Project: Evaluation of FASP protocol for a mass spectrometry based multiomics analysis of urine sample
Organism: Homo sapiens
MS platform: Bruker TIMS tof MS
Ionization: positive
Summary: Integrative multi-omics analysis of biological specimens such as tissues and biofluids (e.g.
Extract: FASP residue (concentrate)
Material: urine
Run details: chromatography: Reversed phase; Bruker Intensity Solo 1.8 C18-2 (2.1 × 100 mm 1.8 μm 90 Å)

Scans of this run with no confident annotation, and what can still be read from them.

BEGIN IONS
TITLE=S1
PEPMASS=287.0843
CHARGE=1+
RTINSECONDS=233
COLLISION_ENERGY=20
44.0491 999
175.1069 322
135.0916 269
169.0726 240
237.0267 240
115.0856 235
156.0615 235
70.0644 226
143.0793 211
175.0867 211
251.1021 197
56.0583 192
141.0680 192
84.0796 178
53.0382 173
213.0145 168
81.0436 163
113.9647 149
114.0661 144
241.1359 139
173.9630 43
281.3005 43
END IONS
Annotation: Ranked ion formulas (unconfirmed): C11H15N2O7+, score 0.17. Fragments with one fitting formula: 115.0856 C5H11N2O+, 70.0644 C4H8N+, 53.0382 C4H5+, 44.0491 C2H6N+.

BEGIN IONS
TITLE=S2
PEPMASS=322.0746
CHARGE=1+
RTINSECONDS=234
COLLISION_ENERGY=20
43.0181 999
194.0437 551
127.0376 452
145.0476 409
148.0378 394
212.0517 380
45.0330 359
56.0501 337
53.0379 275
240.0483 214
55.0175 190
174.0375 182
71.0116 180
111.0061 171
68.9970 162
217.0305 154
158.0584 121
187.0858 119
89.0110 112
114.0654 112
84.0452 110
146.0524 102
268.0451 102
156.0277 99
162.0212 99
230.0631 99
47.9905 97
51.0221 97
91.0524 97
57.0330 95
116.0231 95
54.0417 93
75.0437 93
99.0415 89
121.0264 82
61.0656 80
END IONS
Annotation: C11H16NO10+; most likely C11H15NO10 as [M+H]+. No structure assigned. This scan alone may not settle the call.
Candidates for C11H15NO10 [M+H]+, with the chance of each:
  0.08 O=C(O)CCC(NC(=O)CC(O)(CC(=O)O)C(=O)O)C(=O)O
  0.06 O=C(O)CCC(NC(=O)C(O)(CC(=O)O)CC(=O)O)C(=O)O
  0.86 something else
Annotated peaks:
  m/z 43.0181 C2H3O+
  m/z 45.0330 C2H5O+
  m/z 51.0221 C4H3+
  m/z 53.0379 C4H5+
  m/z 55.0175 C3H3O+
  m/z 57.0330 C3H5O+
  m/z 68.9970 C3HO2+
  m/z 71.0116 C3H3O2+
  m/z 75.0437 C3H7O2+
  m/z 111.0061 C5H3O3+
  m/z 127.0376 C6H7O3+
  m/z 145.0476 C6H9O4+
  m/z 148.0378 C8H6NO2+
  m/z 156.0277 C6H6NO4+
  m/z 158.0584 C10H8NO+
  m/z 174.0375 C6H8NO5+
  m/z 194.0437 C9H8NO4+
  m/z 240.0483 C10H10NO6+ loss of CH6O4

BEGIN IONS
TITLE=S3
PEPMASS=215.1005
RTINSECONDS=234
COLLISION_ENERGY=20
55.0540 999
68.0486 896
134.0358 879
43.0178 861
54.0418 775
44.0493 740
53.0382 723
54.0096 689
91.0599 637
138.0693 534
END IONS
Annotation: Best ion formula, uncertain: C9H15N2O4+.
Annotated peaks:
  m/z 43.0178 C2H3O+
  m/z 44.0493 C2H6N+
  m/z 53.0382 C4H5+
  m/z 55.0540 C4H7+
  m/z 68.0486 C4H6N+
  m/z 134.0358 C8H6O2+•

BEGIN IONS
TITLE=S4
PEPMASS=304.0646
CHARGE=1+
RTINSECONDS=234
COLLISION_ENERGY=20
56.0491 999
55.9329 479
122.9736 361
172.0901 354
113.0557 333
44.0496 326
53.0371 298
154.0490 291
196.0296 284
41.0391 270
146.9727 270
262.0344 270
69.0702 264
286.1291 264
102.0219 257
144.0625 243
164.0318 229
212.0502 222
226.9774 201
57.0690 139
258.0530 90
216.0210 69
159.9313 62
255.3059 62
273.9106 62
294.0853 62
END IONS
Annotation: Fragments with one fitting formula: 154.0490 C7H8NO3+, 57.0690 C4H9+, 56.0491 C3H6N+, 44.0496 C2H6N+.

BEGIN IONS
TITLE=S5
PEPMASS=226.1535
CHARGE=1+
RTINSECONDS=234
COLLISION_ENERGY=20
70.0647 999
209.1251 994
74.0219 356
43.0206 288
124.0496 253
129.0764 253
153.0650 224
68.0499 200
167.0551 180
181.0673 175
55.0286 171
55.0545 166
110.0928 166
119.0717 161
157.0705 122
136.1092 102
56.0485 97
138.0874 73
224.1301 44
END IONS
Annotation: Best ion formula, uncertain: C11H20N3O2+. This scan alone may not settle the call.

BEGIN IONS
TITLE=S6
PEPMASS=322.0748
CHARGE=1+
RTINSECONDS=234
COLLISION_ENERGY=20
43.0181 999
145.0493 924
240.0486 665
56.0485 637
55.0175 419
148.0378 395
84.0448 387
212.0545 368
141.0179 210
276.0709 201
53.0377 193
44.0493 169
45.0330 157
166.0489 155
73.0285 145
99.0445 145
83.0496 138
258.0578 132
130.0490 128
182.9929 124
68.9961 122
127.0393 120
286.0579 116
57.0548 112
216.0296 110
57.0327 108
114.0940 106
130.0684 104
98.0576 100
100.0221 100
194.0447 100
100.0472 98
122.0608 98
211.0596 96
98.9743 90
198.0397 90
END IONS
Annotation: C11H16NO10+; most likely C11H15NO10 as [M+H]+. No structure assigned. This scan alone may not settle the call.
Candidates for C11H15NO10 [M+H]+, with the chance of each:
  0.09 O=C(O)CCC(NC(=O)CC(O)(CC(=O)O)C(=O)O)C(=O)O
  0.06 O=C(O)CCC(NC(=O)C(O)(CC(=O)O)CC(=O)O)C(=O)O
  0.85 something else
Annotated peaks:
  m/z 43.0181 C2H3O+
  m/z 44.0493 C2H6N+
  m/z 45.0330 C2H5O+
  m/z 53.0377 C4H5+
  m/z 55.0175 C3H3O+
  m/z 56.0485 C3H6N+
  m/z 57.0327 C3H5O+
  m/z 68.9961 C3HO2+
  m/z 73.0285 C3H5O2+
  m/z 130.0490 C5H8NO3+
  m/z 141.0179 C6H5O4+
  m/z 145.0493 C6H9O4+
  m/z 148.0378 C8H6NO2+
  m/z 166.0489 C8H8NO3+
  m/z 212.0545 C9H10NO5+
  m/z 240.0486 C10H10NO6+ loss of CH6O4

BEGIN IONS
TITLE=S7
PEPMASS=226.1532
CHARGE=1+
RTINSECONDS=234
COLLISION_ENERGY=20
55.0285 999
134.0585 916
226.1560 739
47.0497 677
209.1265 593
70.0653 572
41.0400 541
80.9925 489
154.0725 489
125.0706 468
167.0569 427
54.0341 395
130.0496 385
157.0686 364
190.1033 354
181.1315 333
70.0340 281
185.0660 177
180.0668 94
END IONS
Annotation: Precursor loses NH3 to 209.1265, CH3NO to 181.1315. Fragments with one fitting formula: 125.0706 C6H9N2O+, 55.0285 C2H3N2+.

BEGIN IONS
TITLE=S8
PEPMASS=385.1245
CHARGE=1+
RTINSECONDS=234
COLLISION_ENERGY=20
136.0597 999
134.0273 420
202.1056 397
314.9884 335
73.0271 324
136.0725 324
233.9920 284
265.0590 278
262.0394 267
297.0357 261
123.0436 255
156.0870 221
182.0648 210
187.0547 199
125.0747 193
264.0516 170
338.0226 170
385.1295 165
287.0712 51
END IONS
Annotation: Likely S-adenosylhomocysteine, Nc1ncnc2c1ncn2C1OC(CSCCC(N)C(=O)O)C(O)C1O (C14H20N6O5S, [M+H]+). This scan alone may not settle the call.
Candidates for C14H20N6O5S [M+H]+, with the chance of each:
  0.86 S-adenosylhomocysteine, Nc1ncnc2c1ncn2C1OC(CSCCC(N)C(=O)O)C(O)C1O
  0.14 something else
Annotated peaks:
  m/z 73.0271 C3H5O2+
  m/z 123.0436 C7H7O2+
  m/z 136.0597 C4H10NO4+
  m/z 156.0870 C5H10N5O+
  m/z 202.1056 C9H16NO4+
  m/z 262.0394 C12H10N2O3S+•
  m/z 265.0590 C7H13N4O5S+
  m/z 385.1295 C14H21N6O5S+ (precursor)

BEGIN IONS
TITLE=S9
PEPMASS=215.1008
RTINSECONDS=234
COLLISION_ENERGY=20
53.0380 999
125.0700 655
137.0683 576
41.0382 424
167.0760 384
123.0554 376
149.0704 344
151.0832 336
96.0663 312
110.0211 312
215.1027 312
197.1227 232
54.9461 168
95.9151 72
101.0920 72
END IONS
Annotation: Fragments with one fitting formula: 125.0700 C6H9N2O+, 53.0380 C4H5+, 41.0382 C3H5+.

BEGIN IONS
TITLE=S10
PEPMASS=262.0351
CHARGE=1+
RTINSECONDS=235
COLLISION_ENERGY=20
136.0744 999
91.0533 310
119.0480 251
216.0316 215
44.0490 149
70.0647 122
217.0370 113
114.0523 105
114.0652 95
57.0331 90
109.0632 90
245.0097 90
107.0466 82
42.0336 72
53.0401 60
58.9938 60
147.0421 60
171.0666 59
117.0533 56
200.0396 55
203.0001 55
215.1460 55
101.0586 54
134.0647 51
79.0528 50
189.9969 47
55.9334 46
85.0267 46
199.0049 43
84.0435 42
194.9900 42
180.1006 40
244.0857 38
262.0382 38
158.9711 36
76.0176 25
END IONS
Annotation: C9H12NO6S+; most likely C9H11NO6S as [M+H]+. No structure assigned. Class: Carboxylic acids and derivatives.
Candidates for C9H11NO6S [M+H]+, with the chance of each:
  0.39 tyrosine O-sulfate, NC(Cc1ccc(OS(=O)(=O)O)cc1)C(=O)O
  0.08 N-sulfotyrosine, O=C(O)C(Cc1ccc(O)cc1)NS(=O)(=O)O
  0.04 2-amino-3-(2-sulfooxyphenyl)propanoic acid, NC(Cc1ccccc1OS(=O)(=O)O)C(=O)O
  0.49 something else
Annotated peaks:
  m/z 42.0336 C2H4N+
  m/z 44.0490 C2H6N+
  m/z 57.0331 C3H5O+
  m/z 58.9938 C2H3S+
  m/z 70.0647 C4H8N+
  m/z 79.0528 C6H7+
  m/z 84.0435 C4H6NO+
  m/z 91.0533 C7H7+
  m/z 101.0586 C5H9O2+
  m/z 109.0632 C7H9O+
  m/z 117.0533 C5H9O3+
  m/z 119.0480 C8H7O+
  m/z 136.0744 C8H10NO+
  m/z 199.0049 C8H7O4S+ loss of CH5NO2
  m/z 203.0001 C7H7O5S+ loss of C2H5NO
  m/z 216.0316 C8H10NO4S+ loss of CH2O2
  m/z 245.0097 C9H9O6S+ loss of NH3
  m/z 262.0382 C9H12NO6S+ (precursor)

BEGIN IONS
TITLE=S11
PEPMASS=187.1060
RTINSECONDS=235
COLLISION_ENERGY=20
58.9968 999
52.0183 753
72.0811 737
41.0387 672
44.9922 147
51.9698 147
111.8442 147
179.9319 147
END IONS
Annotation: Best ion formula, uncertain: C8H15N2O3+.
Annotated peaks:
  m/z 41.0387 C3H5+
  m/z 52.0183 C3H2N+
  m/z 72.0811 C4H10N+

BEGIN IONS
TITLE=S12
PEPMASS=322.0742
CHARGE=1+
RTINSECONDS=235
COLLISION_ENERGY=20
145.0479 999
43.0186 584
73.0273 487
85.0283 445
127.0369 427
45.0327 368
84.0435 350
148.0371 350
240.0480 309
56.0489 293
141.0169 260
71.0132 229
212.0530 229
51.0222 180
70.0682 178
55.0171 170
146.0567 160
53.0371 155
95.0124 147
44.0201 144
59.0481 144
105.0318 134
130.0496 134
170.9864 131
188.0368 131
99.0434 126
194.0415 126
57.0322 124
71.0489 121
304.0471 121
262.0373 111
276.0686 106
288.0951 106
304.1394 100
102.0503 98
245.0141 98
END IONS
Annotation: C11H16NO10+; most likely C11H15NO10 as [M+H]+. No structure assigned. This scan alone may not settle the call.
Candidates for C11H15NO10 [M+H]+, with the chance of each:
  0.09 O=C(O)CCC(NC(=O)CC(O)(CC(=O)O)C(=O)O)C(=O)O
  0.06 O=C(O)CCC(NC(=O)C(O)(CC(=O)O)CC(=O)O)C(=O)O
  0.85 something else
Annotated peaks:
  m/z 45.0327 C2H5O+
  m/z 51.0222 C4H3+
  m/z 55.0171 C3H3O+
  m/z 56.0489 C3H6N+
  m/z 57.0322 C3H5O+
  m/z 59.0481 C3H7O+
  m/z 71.0132 C3H3O2+
  m/z 71.0489 C4H7O+
  m/z 73.0273 C3H5O2+
  m/z 84.0435 C4H6NO+
  m/z 85.0283 C4H5O2+
  m/z 95.0124 C5H3O2+
  m/z 99.0434 C5H7O2+
  m/z 105.0318 C7H5O+
  m/z 130.0496 C5H8NO3+
  m/z 141.0169 C6H5O4+
  m/z 145.0479 C6H9O4+
  m/z 212.0530 C9H10NO5+
  m/z 240.0480 C10H10NO6+ loss of CH6O4
  m/z 276.0686 C10H14NO8+ loss of CH2O2

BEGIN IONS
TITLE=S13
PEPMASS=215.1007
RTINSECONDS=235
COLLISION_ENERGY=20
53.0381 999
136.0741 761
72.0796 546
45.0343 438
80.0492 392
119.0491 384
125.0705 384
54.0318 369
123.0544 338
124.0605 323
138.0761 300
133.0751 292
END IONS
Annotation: Best ion formula, uncertain: C9H15N2O4+.
Annotated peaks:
  m/z 53.0381 C4H5+
  m/z 72.0796 C4H10N+
  m/z 80.0492 C5H6N+
  m/z 119.0491 C8H7O+ loss of CH8N2O3
  m/z 123.0544 C6H7N2O+ loss of C3H8O3
  m/z 124.0605 C3H10NO4+ loss of C6H5N
  m/z 125.0705 C6H9N2O+ loss of C3H6O3
  m/z 133.0751 C8H9N2+ loss of CH6O4
  m/z 136.0741 C8H10NO+ loss of CH5NO3

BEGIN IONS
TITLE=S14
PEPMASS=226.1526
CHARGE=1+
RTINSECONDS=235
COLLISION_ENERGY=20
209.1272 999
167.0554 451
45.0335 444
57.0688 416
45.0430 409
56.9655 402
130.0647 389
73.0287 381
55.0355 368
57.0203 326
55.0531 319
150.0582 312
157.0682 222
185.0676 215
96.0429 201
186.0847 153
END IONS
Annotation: Best ion formula, uncertain: C11H20N3O2+. This scan alone may not settle the call.
Annotated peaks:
  m/z 45.0335 C2H5O+
  m/z 55.0531 C4H7+
  m/z 57.0688 C4H9+
  m/z 73.0287 C3H5O2+
  m/z 96.0429 C5H6NO+
  m/z 130.0647 C9H8N+ loss of C2H12N2O2
  m/z 209.1272 C11H17N2O2+ loss of NH3

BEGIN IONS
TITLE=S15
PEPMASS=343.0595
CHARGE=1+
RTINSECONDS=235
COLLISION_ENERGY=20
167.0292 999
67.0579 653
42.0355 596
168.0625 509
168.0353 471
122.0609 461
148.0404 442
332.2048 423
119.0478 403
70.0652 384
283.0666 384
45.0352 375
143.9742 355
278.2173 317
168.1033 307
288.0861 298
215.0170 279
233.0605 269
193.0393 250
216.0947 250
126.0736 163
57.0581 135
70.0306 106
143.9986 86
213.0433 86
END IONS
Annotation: Precursor loses C6H8O6 to 167.0292. Fragments with one fitting formula: 119.0478 C8H7O+.

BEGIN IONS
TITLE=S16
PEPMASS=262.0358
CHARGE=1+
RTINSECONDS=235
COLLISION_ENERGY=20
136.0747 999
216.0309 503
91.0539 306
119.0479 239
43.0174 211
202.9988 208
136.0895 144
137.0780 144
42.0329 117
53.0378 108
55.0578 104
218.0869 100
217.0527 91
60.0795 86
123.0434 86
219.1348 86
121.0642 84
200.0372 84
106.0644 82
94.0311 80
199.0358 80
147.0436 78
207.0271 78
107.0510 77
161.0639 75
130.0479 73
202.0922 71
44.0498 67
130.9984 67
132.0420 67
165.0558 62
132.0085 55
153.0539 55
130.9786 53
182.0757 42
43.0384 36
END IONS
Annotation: [M+H]+ of C9H11NO6S; best candidate, uncertain: tyrosine O-sulfate, NC(Cc1ccc(OS(=O)(=O)O)cc1)C(=O)O.
Candidates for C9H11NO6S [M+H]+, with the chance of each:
  0.68 tyrosine O-sulfate, NC(Cc1ccc(OS(=O)(=O)O)cc1)C(=O)O
  0.03 N-sulfotyrosine, O=C(O)C(Cc1ccc(O)cc1)NS(=O)(=O)O
  0.29 something else
Annotated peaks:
  m/z 42.0329 C2H4N+
  m/z 43.0174 C2H3O+
  m/z 44.0498 C2H6N+
  m/z 53.0378 C4H5+
  m/z 91.0539 C7H7+
  m/z 94.0311 C2H8NOS+
  m/z 106.0644 C7H8N+
  m/z 119.0479 C8H7O+
  m/z 121.0642 C8H9O+
  m/z 123.0434 C7H7O2+
  m/z 130.9786 C4H3O3S+
  m/z 136.0747 C8H10NO+
  m/z 153.0539 C8H9O3+
  m/z 202.9988 C7H7O5S+ loss of C2H5NO
  m/z 216.0309 C8H10NO4S+ loss of CH2O2
